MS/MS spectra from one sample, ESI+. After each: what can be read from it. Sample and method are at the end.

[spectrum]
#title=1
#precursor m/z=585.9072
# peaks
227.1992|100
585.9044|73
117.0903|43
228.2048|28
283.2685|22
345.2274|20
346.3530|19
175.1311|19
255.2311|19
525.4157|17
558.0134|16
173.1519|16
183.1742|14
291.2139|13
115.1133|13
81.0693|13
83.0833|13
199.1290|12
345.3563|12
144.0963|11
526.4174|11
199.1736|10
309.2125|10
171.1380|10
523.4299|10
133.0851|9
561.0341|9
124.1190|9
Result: Fragments with one fitting formula: 171.1380 C10H19O2+, 81.0693 C6H9+. Formula: undetermined. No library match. Retention 517 s.

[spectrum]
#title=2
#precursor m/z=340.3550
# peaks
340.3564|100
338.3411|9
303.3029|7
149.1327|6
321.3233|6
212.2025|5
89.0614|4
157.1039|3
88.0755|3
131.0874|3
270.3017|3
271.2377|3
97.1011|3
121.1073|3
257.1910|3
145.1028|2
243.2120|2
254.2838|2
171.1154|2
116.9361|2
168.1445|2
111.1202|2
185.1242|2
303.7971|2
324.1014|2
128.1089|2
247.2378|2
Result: Best ion formula, uncertain: C22H46NO+. This scan alone may not settle the call. Retention 517 s.

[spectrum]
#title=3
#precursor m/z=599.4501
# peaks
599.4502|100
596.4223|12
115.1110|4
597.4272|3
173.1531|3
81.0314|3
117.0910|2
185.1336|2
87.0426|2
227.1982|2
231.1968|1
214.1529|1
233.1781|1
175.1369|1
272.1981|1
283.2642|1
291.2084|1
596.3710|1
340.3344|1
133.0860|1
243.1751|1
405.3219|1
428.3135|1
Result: Best ion formula, uncertain: C32H64NaO8+. This ion alone may not settle the call. Retention 518 s.

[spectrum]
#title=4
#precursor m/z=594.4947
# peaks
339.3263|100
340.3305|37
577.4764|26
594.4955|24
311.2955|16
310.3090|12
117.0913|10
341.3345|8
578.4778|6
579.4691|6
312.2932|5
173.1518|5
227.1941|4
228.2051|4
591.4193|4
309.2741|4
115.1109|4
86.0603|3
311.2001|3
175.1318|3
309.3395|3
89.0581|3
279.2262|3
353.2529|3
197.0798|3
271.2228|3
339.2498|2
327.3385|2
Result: Likely formula C32H64O8 ([M+NH4]+, ion C32H68NO8+). Retention 520 s.

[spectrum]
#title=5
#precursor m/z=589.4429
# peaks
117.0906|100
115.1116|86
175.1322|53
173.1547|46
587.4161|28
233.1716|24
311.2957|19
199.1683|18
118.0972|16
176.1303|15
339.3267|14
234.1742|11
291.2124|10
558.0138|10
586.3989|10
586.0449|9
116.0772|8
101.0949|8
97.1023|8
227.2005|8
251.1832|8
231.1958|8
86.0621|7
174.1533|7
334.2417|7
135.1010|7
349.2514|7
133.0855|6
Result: Best ion formula, uncertain: C36H61O6+. This scan alone may not settle the call. Retention 520 s.
Peak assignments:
115.1116 C7H15O+
117.0906 C6H13O2+
135.1010 C6H15O3+
175.1322 C9H19O3+
199.1683 C12H23O2+
227.2005 C14H27O2+
231.1958 C13H27O3+
311.2957 C20H39O2+
339.3267 C22H43O2+

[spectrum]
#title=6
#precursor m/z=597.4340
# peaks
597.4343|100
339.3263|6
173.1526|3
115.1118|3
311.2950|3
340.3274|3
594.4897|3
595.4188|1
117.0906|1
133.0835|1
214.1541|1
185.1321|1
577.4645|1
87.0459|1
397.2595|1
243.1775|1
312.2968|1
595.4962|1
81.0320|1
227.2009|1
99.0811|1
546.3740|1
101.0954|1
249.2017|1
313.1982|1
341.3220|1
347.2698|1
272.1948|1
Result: Best ion formula, uncertain: C32H62NaO8+. This ion alone may not settle the call. Retention 521 s.
Peak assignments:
99.0811 C6H11O+
101.0954 C6H13O+
115.1118 C7H15O+
117.0906 C6H13O2+
173.1526 C10H21O2+
185.1321 C14H17+
227.2009 C14H27O2+
311.2950 C20H39O2+
313.1982 C15H30NaO5+
339.3263 C22H43O2+
597.4343 C32H62NaO8+ (precursor)

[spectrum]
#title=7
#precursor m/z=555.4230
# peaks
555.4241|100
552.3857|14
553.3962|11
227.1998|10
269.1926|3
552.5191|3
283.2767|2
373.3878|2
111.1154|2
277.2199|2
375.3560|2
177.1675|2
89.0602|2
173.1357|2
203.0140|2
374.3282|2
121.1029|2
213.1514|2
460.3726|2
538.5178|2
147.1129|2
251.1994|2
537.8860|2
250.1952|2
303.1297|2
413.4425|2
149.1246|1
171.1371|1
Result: The ion is C30H60NaO7+. This scan alone may not settle the call. Retention 522 s.

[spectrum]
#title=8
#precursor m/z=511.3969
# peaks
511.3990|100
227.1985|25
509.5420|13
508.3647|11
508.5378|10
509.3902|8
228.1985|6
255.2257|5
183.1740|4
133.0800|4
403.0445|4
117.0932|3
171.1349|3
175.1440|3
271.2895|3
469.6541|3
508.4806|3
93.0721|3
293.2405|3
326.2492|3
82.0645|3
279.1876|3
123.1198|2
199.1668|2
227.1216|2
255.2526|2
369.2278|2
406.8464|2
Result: Best ion formula, uncertain: C28H56NaO6+. This scan alone may not settle the call. Retention 523 s.

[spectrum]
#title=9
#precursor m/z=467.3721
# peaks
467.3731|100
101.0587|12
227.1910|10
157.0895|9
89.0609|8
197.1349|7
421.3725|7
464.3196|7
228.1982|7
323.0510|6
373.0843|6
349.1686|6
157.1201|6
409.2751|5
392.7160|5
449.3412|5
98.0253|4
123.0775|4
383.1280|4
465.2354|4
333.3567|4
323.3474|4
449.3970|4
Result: Best ion formula, uncertain: C26H52NaO5+. This ion alone may not settle the call. Retention 524 s.

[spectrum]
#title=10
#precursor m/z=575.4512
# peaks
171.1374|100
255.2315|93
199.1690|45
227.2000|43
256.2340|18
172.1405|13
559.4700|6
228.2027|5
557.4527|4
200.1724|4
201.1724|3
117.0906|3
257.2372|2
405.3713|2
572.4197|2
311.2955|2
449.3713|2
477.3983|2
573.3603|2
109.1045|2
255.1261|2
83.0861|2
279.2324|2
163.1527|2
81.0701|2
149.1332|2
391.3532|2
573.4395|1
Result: Best ion formula, uncertain: C32H63O8+. Retention 524 s.
Peak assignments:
171.1374 C10H19O2+
199.1690 C12H23O2+
227.2000 C14H27O2+
255.2315 C16H31O2+
Structure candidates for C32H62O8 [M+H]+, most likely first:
CCCCCCCCCCCCCC(=O)OCCOCCOCCOCCOCCOC(=O)CCCCCCC (in silico): 16%
something else: 84%

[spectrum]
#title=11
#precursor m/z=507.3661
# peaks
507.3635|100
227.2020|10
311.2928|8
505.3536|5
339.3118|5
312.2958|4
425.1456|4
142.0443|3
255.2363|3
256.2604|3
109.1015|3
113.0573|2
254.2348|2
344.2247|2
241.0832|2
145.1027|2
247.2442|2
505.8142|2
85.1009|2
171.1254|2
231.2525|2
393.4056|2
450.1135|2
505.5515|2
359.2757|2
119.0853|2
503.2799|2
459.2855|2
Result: Fragments with one fitting formula: 119.0853 C9H11+, 109.1015 C8H13+, 85.1009 C6H13+. Formula: undetermined. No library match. Retention 525 s.

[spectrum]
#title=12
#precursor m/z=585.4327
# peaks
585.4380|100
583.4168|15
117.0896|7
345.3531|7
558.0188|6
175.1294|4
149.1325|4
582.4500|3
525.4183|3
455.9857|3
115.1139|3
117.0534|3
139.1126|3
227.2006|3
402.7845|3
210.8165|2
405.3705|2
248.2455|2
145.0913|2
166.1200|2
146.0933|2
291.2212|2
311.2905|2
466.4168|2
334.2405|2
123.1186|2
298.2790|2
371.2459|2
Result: Losses from the precursor: C6H12O6 to 405.3705. Fragments with one fitting formula: 149.1325 C11H17+, 117.0534 C5H9O3+. Formula: undetermined. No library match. Retention 525 s.

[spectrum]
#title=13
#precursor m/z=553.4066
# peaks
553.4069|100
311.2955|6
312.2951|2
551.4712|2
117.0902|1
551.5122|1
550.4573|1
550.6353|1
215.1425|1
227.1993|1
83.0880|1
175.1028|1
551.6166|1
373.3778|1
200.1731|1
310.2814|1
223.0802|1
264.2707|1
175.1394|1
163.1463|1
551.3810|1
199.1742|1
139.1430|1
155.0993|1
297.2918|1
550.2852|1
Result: Best ion formula, uncertain: C30H58NaO7+. This scan alone may not settle the call. Retention 525 s.

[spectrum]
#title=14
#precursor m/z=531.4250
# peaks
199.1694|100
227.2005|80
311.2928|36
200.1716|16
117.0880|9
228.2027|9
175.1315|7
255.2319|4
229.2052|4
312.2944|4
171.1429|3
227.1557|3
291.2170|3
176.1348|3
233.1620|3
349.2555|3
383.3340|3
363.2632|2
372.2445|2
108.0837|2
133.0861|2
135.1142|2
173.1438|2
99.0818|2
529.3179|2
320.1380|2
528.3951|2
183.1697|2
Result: Best ion formula, uncertain: C30H59O7+. This scan alone may not settle the call. Retention 525 s.
Peak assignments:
175.1315 C9H19O3+
199.1694 C12H23O2+
227.2005 C14H27O2+
255.2319 C16H31O2+
311.2928 C20H39O2+

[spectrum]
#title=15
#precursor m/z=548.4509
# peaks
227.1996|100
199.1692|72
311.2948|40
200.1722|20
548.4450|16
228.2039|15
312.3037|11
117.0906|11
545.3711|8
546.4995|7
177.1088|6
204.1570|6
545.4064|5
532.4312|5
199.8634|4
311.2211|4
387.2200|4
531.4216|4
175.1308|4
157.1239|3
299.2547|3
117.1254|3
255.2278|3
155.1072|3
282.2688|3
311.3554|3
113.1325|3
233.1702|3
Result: The ion is C30H62NO7+. This scan alone may not settle the call. Retention 525 s.
Peak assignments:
117.0906 C6H13O2+
199.1692 C12H23O2+
227.1996 C14H27O2+
311.2948 C20H39O2+
548.4450 C30H62NO7+ (precursor)

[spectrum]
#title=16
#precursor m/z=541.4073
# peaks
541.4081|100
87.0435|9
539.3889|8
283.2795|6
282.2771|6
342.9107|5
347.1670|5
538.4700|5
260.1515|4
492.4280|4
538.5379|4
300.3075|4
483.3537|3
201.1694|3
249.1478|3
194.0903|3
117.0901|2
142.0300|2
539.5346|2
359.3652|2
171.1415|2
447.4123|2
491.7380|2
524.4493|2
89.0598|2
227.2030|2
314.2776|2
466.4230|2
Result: Fragments with one fitting formula: 89.0598 C4H9O2+, 87.0435 C4H7O2+. Formula: undetermined. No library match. Retention 527 s.

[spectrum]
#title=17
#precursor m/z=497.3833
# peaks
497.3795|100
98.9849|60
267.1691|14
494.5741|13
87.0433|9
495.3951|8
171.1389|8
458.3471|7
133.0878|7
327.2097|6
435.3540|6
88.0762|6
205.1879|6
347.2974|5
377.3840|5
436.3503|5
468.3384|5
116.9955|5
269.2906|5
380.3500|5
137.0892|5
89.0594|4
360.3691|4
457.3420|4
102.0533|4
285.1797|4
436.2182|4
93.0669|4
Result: Fragments with one fitting formula: 89.0594 C4H9O2+, 88.0762 C4H10NO+, 87.0433 C4H7O2+. Formula: undetermined. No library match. Retention 530 s.

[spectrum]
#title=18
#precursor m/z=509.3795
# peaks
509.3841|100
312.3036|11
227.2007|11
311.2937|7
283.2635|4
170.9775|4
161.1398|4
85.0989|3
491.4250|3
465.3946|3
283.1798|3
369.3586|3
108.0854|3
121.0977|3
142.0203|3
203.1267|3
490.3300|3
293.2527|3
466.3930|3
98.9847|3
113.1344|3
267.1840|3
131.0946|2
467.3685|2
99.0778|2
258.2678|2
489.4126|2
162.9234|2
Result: Losses from the precursor: C2H2O to 467.3685. Fragments with one fitting formula: 161.1398 C6H17N4O+. Formula: undetermined. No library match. Retention 531 s.

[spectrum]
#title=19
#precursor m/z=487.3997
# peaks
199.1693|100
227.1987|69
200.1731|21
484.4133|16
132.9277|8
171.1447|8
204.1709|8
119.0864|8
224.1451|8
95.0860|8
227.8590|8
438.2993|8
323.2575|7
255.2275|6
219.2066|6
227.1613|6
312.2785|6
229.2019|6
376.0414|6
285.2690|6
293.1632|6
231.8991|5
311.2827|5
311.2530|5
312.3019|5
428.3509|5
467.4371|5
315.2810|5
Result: Best ion formula, uncertain: C28H55O6+. Retention 531 s.
Peak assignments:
95.0860 C7H11+
199.1693 C12H23O2+
227.1987 C14H27O2+

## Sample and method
Source: Homo sapiens
MS platform: maXis impact HD
Preparation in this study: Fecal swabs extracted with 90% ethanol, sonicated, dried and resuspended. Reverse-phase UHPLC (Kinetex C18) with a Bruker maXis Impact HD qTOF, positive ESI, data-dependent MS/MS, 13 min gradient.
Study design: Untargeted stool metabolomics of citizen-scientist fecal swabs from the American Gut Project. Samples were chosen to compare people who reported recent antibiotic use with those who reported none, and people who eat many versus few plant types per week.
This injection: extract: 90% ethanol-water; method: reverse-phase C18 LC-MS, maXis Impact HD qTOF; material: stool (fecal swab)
Data set: American Gut Phase 1 - Metabolomics
Tags: human, stool, fecal, metabolome
Repository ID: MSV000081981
